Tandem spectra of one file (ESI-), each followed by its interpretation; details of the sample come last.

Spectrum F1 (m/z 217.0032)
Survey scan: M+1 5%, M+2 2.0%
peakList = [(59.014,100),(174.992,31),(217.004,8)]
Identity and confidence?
Precursor loses C2H2O to 174.992. Ranked ion formulas (unconfirmed): C4H11O6P2- 0.42. It comes off at 321 s. Energy setting: 77.

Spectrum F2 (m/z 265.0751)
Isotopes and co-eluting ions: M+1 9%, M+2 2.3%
peakList = [(59.014,100,"C2H3O2-"),(64.973,12),(65.908,11),(96.960,26,"HO4S-"),(97.933,11)]
Best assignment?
Likely formula C10H18O6S ([M-H]-, ion C10H17O6S-). It comes off at 322 s. Energy setting: 77.

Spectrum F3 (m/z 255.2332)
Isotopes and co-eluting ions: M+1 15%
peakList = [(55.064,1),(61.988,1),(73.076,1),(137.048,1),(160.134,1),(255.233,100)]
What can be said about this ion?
Tentative composition C16H31O2-. Possibly formed in the source. It comes off at 323 s. Energy setting: 77.

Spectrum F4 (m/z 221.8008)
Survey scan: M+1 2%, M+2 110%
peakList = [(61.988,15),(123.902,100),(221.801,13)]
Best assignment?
Likely inorganic or metal-containing ion. It comes off at 323 s. Energy setting: 77.

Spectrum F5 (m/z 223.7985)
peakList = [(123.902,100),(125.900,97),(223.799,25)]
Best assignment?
Likely inorganic or metal-containing ion. This scan alone may not settle the call. It comes off at 323 s. Energy setting: 77.

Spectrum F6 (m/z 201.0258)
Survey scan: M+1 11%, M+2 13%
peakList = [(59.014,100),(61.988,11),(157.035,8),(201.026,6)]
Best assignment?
Ranked ion formulas (unconfirmed): C5H5N4O5- 0.21. It comes off at 324 s. Energy setting: 77.

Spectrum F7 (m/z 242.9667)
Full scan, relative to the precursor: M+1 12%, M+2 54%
peakList = [(59.014,100,"C2H3O2-"),(62.028,4),(67.013,4)]
Identity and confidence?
Tentative composition C9H8BrO3-. This scan alone may not settle the call. It comes off at 324 s. Energy setting: 77.
Possible structures for C9H9BrO3 [M-H]- (probability): (3-bromo-4-hydroxyphenyl)methyl acetate, CC(=O)OCc1ccc(O)c(Br)c1 (0.14) | something else (0.86)

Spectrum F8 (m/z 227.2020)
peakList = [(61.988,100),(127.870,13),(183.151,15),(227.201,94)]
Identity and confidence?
Composition C14H27O2-; not identified further. The spectrum may be mixed. It comes off at 325 s. Energy setting: 77.

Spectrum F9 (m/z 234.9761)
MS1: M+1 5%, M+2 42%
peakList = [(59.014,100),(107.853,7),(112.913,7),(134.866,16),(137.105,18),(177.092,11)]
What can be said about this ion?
Likely inorganic or metal-containing ion. This scan alone may not settle the call. It comes off at 325 s. Energy setting: 77.

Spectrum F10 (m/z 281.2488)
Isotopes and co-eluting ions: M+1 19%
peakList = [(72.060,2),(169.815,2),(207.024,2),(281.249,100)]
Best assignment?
Composition C18H33O2-; not identified further. It comes off at 326 s. Energy setting: 77.

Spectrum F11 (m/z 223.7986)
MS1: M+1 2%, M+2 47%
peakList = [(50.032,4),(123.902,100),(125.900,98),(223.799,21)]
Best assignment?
Likely inorganic or metal-containing ion. It comes off at 327 s. Energy setting: 77.

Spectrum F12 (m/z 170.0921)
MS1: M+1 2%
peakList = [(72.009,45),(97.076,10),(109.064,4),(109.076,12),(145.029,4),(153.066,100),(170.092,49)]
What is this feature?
Precursor loses NH3 to 153.066. It comes off at 328 s. Energy setting: 77.

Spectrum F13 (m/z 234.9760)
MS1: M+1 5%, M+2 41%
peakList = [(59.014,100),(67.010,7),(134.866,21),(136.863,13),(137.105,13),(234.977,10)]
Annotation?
Likely inorganic or metal-containing ion. This scan alone may not settle the call. It comes off at 328 s. Energy setting: 77.

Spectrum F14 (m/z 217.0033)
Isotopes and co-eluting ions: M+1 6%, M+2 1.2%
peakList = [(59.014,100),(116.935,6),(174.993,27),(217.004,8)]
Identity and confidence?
Precursor loses C2H2O to 174.993. Ranked ion formulas (unconfirmed): C4H11O6P2- 0.46. It comes off at 329 s. Energy setting: 77.

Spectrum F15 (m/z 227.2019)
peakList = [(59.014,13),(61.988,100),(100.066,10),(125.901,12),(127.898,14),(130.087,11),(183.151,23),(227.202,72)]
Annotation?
Tentative composition C14H27O2-. Some main peaks are unassigned, so the spectrum may be mixed. The spectrum may be mixed. It comes off at 329 s. Energy setting: 77.

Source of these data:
Organism or sample type: Escherichia coli
MS platform: Thermo Orbitrap Exploris 240
Dose: 4x MIC
Time: 4 h
Material: bacterial cell pellet
Strain: clinical isolate
Dataset: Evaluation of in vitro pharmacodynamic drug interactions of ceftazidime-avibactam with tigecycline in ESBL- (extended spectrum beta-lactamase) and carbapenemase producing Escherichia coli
